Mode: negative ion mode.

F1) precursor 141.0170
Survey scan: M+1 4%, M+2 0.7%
m/z 59.0139 (100) (C2H3O2- loss of C2H3NaO2)
-> Tentative composition C4H6NaO4-. This ion alone may not settle the call. (p = 0.89). tR 17.9 min. Collision energy 77.

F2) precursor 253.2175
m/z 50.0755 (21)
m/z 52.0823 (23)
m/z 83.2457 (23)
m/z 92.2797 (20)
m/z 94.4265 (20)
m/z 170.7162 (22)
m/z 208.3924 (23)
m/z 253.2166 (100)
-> Ion formula C16H29O2-; adduct and structure open. A better scan would help confirm this. Some main peaks are unassigned, so the spectrum may be mixed. The spectrum may be mixed. tR 17.9 min. Collision energy 77.

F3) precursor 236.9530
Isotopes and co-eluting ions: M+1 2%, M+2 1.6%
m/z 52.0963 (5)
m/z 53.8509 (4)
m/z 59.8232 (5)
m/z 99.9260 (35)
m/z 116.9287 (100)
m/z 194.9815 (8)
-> Likely inorganic or metal-containing ion. A better scan would help confirm this. (p = 0.78). tR 17.9 min. Collision energy 77.

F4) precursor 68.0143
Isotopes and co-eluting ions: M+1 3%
m/z 45.0332 (8)
m/z 50.0037 (56) (C3N- loss of H2O)
m/z 51.5069 (8)
m/z 55.1127 (10)
m/z 68.0142 (100) (C3H2NO- precursor)
-> Ion C3H2NO-, likely [M-H]- of C3H3NO; structure open. (p = 0.90). tR 17.9 min. Collision energy 77.

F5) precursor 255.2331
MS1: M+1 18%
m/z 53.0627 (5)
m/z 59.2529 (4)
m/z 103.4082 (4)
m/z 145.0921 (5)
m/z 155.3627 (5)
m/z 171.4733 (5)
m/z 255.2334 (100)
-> Ion formula C16H31O2-; adduct and structure open. A better scan would help confirm this. tR 17.9 min. Collision energy 77.

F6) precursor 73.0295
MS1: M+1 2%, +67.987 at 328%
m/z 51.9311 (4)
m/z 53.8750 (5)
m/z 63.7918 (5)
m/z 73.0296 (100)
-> Ion formula C3H5O2-; adduct and structure open. A better scan would help confirm this. tR 17.9 min. Collision energy 77.

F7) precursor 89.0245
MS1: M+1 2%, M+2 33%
m/z 40.7251 (7)
m/z 41.0034 (8) (C2HO- loss of CH4O2)
m/z 43.0190 (35) (C2H3O- loss of CH2O2)
m/z 89.0245 (100) (C3H5O3- precursor)
-> Ion formula C3H5O3-; adduct and structure open. (p = 1.00). tR 17.9 min. Collision energy 77.

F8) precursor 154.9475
m/z 67.3629 (7)
m/z 76.9704 (19) (CHO2S- loss of CH2O2S)
m/z 83.3310 (7)
m/z 154.9473 (100) (C2H3O4S2- precursor)
-> Ion formula C2H3O4S2-; adduct and structure open. A better scan would help confirm this. (p = 0.91) The spectrum may be mixed. tR 17.8 min. Collision energy 77.

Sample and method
Source: Escherichia coli
Mass spectrometer: Thermo Orbitrap Exploris 240
Material: bacterial cell pellet
Dose: 4x MIC
Time: 0 h
Strain: clinical isolate
Project: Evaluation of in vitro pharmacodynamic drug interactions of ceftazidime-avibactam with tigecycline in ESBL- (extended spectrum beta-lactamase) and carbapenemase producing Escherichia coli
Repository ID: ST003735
